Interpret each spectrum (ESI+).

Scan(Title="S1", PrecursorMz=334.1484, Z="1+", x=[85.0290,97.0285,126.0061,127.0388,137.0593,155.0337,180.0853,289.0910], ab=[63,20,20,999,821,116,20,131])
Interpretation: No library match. No confident formula. Neutral losses: C2H7N to 289.0910. It comes off at 0.7 min.

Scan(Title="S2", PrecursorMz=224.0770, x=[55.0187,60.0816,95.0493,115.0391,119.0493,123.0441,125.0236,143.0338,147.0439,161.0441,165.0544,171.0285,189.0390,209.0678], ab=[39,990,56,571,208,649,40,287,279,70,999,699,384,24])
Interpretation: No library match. No confident formula. Neutral losses: H2O + NH3 to 189.0390. It comes off at 0.6 min.

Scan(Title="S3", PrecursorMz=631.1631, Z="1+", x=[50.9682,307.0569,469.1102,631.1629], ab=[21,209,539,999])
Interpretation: C28H32NaO15+; most likely C28H32O15 as [M+Na]+. No structure assigned. Confidence 0.71. It comes off at 1.5 min.
Peaks: 307.0569 C16H12NaO5+; 469.1102 C22H22NaO10+; 631.1629 C28H32NaO15+ precursor

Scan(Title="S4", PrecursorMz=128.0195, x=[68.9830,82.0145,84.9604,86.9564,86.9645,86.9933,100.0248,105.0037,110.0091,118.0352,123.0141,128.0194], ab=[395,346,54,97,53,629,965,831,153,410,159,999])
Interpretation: Probably not a sample metabolite as such: magnesium adduct ion, MgC3H6NO3+. Confidence 0.73. It comes off at 0.4 min.

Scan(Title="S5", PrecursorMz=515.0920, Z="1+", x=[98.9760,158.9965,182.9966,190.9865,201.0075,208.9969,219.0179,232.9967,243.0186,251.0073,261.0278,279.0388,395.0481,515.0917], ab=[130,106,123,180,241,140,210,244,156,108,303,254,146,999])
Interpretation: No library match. No confident formula. Neutral losses: C12H20O10 to 190.9865. It comes off at 0.5 min.

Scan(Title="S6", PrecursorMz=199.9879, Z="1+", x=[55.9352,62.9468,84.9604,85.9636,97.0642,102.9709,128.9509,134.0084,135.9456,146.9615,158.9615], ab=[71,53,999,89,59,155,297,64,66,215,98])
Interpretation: Likely inorganic or metal-containing ion. Confidence 0.80. It comes off at 0.4 min.

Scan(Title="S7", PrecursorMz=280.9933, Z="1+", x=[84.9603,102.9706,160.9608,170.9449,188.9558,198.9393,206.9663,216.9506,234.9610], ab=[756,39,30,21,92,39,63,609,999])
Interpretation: Likely inorganic or metal-containing ion. Confidence 0.80. It comes off at 0.4 min.

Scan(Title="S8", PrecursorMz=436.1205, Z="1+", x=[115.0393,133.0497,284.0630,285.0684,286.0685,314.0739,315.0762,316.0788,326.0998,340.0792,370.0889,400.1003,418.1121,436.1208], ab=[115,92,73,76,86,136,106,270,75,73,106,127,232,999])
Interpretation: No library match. No confident formula. Neutral losses: 2 H2O to 400.1003. It comes off at 1.5 min.

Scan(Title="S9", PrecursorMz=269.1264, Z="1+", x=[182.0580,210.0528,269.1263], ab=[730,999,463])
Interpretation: C14H18N2NaO2+; most likely C14H18N2O2 as [M+Na]+. No structure assigned. A better scan would help confirm this. Confidence 0.76. It comes off at 1.7 min.
Peaks: 182.0580 C10H9NNaO+ (C4H9NO lost); 210.0528 C11H9NNaO2+ (C3H9N lost); 269.1263 C14H18N2NaO2+ precursor

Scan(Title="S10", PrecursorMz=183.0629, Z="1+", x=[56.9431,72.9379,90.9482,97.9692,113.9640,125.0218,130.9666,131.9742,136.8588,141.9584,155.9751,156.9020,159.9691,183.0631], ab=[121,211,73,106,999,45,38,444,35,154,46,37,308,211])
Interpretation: Best ion formula, uncertain: C7H12NaO4+. Some main peaks are unassigned, so the spectrum may be mixed. It comes off at 1.2 min.

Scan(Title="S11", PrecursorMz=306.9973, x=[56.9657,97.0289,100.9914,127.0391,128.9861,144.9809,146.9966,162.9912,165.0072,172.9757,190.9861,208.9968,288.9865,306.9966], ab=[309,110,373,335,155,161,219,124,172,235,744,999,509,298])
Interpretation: Probably not a sample metabolite as such: calcium adduct ion, CaC8H11O10+. Confidence 0.92. It comes off at 0.5 min.

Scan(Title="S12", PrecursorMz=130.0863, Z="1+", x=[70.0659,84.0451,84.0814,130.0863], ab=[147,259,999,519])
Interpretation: Tentatively Pipecolic acid, O=C(O)C1CCCCN1 (C6H11NO2, [M+H]+). Likely class: Carboxylic acids and derivatives. Confidence 0.69. It comes off at 0.6 min.
Possible structures for C6H11NO2 [M+H]+ (probability): Pipecolic acid, O=C(O)C1CCCCN1 (69%); not listed (31%)
Peaks: 70.0659 C4H8N+ (C2H4O2 lost); 84.0451 C4H6NO+ (C2H6O lost); 84.0814 C5H10N+ (CH2O2 lost); 130.0863 C6H12NO2+ precursor

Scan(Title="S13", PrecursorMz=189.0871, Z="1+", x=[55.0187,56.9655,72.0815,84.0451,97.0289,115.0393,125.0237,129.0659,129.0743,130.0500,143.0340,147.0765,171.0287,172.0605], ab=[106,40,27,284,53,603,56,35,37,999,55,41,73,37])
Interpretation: [M+H]+ of C7H12N2O4, probably Aceglutamide, CC(=O)NC(CCC(N)=O)C(=O)O. Confidence 0.72. It comes off at 0.6 min.
Possible structures for C7H12N2O4 [M+H]+ (probability): Aceglutamide, CC(=O)NC(CCC(N)=O)C(=O)O (72%); not listed (28%)
Peaks: 55.0187 C3H3O+; 84.0451 C4H6NO+; 97.0289 C5H5O2+ (C2H8N2O2 lost); 115.0393 C5H7O3+ (C2H6N2O lost); 125.0237 C6H5O3+ (CH8N2O lost); 130.0500 C5H8NO3+ (C2H5NO lost); 143.0340 C6H7O4+ (CH6N2 lost); 147.0765 C5H11N2O3+ (C2H2O lost)

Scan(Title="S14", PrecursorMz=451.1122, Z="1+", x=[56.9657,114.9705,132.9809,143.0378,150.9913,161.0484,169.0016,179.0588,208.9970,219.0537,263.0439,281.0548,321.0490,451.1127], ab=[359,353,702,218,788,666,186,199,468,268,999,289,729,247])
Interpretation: Likely metal adduct ion. Confidence 0.72. It comes off at 1.4 min.

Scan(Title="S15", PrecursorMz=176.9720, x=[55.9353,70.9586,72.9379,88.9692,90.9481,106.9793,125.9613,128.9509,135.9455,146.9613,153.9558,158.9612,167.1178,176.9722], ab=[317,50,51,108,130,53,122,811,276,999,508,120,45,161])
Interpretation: Likely inorganic or metal-containing ion. Confidence 0.80. It comes off at 0.0 min.

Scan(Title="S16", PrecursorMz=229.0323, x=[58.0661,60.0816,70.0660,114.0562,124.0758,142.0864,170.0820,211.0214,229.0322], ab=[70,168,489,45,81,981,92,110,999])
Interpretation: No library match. No confident formula. Neutral losses: H2O to 211.0214. It comes off at 0.6 min.

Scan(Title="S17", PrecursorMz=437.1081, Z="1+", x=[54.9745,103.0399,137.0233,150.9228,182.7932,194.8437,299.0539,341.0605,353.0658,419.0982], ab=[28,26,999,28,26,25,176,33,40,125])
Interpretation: Best ion formula, uncertain: C20H21O11+. Confidence 0.81. It comes off at 1.3 min.
Peaks: 137.0233 C7H5O3+; 419.0982 C20H19O10+ (H2O lost)

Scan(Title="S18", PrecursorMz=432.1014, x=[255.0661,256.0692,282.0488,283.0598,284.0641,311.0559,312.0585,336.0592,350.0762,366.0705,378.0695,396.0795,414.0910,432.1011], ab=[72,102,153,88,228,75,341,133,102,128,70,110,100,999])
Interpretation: Best ion formula, uncertain: C21H19O10+. What was isolated is the M+1 isotope of that ion. It comes off at 1.5 min.

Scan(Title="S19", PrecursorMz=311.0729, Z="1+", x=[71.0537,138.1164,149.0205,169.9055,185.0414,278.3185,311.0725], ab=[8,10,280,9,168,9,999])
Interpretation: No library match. Candidate ion formulas, none certain: C10H19N2O5S2+ (score 0.23, explains 71%). Neutral losses: C6H10O5 to 149.0205. It comes off at 0.8 min.

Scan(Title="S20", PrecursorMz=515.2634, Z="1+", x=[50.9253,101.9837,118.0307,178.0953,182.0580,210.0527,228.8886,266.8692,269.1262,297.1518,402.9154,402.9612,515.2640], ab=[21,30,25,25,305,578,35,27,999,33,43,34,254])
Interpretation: Best ion formula, uncertain: C28H36N4NaO4+. Confidence 0.53. It comes off at 1.7 min.
Peaks: 182.0580 C10H9NNaO+; 210.0527 C11H9NNaO2+; 269.1262 C14H18N2NaO2+; 515.2640 C28H36N4NaO4+ precursor

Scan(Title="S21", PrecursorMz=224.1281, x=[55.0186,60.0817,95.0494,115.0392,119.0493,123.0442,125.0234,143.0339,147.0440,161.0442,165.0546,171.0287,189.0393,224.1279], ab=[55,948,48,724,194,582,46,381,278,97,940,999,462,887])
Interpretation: Best ion formula, uncertain: C12H18NO3+. Confidence 0.60. It comes off at 0.6 min.
Peaks: 55.0186 C3H3O+; 60.0817 C3H10N+; 95.0494 C6H7O+; 115.0392 C5H7O3+; 119.0493 C8H7O+; 123.0442 C7H7O2+; 125.0234 C6H5O3+ (C6H13N lost); 147.0440 C9H7O2+ (C3H11NO lost); 165.0546 C9H9O3+ (C3H9N lost); 224.1279 C12H18NO3+ precursor

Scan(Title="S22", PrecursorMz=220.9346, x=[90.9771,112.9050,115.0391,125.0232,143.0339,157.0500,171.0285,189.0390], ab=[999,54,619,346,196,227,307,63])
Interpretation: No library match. No confident formula. It comes off at 1.0 min.

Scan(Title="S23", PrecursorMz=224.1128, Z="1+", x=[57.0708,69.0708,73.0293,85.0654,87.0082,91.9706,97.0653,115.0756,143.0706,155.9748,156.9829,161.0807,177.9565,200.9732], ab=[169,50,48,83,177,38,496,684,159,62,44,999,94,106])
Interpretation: Best ion formula, uncertain: C8H18NO6+. Confidence 0.75. It comes off at 1.4 min.
Peaks: 57.0708 C4H9+; 69.0708 C5H9+; 73.0293 C3H5O2+; 85.0654 C5H9O+; 87.0082 C3H3O3+; 97.0653 C6H9O+; 115.0756 C6H11O2+; 143.0706 C7H11O3+ (CH7NO3 lost); 161.0807 C7H13O4+ (CH5NO2 lost)

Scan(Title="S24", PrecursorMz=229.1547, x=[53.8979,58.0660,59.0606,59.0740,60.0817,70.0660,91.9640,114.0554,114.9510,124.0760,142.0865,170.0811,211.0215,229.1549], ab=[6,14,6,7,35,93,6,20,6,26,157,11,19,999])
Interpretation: Best ion formula, uncertain: C11H21N2O3+. The call may need more than this one scan. Confidence 0.84. It comes off at 0.6 min.
Possible structures for C11H20N2O3 [M]+ (probability): Tmap, CC(C(=O)N1CCCC1C(=O)[O-])[N+](C)(C)C (49%); not listed (51%)
Peaks: 58.0660 C3H8N+; 60.0817 C3H10N+; 70.0660 C4H8N+; 114.0554 C5H8NO2+; 124.0760 C7H10NO+; 142.0865 C7H12NO2+ (C4H9NO lost); 170.0811 C8H12NO3+ (C3H9N lost); 229.1549 C11H21N2O3+ precursor

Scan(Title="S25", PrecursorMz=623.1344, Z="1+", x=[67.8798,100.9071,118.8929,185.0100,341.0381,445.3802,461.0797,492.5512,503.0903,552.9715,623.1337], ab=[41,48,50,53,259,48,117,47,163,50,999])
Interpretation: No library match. Candidate ion formulas, none certain: C38H23O9+ (score 0.25, explains 45%). It comes off at 1.0 min.

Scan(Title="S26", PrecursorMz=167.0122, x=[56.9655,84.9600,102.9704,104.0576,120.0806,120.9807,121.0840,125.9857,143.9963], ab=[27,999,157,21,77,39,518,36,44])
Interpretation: Likely inorganic or metal-containing ion. A better scan would help confirm this. Confidence 0.73. It comes off at 0.8 min.

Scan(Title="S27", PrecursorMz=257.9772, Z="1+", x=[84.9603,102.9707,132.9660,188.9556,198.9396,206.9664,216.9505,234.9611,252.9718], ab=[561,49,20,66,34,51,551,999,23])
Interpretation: Likely inorganic or metal-containing ion. Confidence 0.80. It comes off at 0.4 min.

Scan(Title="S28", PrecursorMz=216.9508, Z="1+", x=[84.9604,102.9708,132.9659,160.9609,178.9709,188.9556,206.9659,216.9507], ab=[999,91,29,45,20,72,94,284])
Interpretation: Likely inorganic or metal-containing ion. Confidence 0.80. It comes off at 0.4 min.

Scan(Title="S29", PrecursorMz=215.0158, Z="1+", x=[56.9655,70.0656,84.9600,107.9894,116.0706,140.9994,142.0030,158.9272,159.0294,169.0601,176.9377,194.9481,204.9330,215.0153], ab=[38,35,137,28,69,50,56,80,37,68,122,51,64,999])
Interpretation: Likely inorganic or metal-containing ion. Confidence 0.80. It comes off at 0.7 min.

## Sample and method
Organism or sample type: Pueraria montana var. lobata
Acquired on: orbitrap Q-Exactive focus
Material: root aqueous extract
Data set: 2107 absorption Pueraria montana lobata
MassIVE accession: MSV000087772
